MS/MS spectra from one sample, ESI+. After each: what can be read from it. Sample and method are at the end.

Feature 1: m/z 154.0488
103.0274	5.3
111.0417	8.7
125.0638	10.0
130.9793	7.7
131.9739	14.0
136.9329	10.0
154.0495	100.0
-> Best ion formula, uncertain: C7H8NO3+. A better scan would help confirm this. Retention time: 0.8 min.

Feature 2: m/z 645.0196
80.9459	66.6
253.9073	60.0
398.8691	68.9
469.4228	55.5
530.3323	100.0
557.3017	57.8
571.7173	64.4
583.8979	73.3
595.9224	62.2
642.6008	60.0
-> Likely inorganic or metal-containing ion. Retention time: 1.6 min.

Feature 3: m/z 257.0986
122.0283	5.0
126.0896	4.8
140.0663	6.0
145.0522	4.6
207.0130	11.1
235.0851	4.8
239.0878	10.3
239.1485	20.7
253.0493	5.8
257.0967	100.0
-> Mass differences fit H2O to 239.0878. Retention time: 2.2 min.

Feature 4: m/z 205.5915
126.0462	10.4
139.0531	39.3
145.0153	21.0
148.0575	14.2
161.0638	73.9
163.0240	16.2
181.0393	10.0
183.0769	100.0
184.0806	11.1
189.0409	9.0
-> No annotation. Retention time: 2.5 min.

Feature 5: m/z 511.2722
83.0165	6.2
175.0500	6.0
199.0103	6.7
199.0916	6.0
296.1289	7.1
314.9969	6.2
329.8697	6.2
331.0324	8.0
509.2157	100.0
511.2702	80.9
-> Best ion formula, uncertain: C21H44NaO12+. Another ion of the same compound would help confirm this. Retention time: 2.8 min.

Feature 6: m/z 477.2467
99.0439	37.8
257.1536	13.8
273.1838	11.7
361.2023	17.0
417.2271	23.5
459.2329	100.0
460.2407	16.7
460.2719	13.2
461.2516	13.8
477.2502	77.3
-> Composition C26H37O8+; not identified further. A better scan would help confirm this. Retention time: 3.4 min.

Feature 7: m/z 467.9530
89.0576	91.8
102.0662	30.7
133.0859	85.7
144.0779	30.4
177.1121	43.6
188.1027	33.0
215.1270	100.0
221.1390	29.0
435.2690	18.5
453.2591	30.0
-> Small ions: 133.0859 C6H13O3+. Retention time: 3.7 min.

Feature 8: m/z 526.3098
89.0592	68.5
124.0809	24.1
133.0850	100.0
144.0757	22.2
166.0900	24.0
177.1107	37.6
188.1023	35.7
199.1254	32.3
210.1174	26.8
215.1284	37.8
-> Small ions: 144.0757 C5H10N3O2+, 89.0592 C4H9O2+. Retention time: 3.8 min.

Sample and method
Organism: Homo sapiens
Acquired on: maXis impact HD
This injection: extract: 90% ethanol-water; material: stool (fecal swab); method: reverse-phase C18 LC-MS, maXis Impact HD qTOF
Title: American Gut Phase 1 - Metabolomics
MassIVE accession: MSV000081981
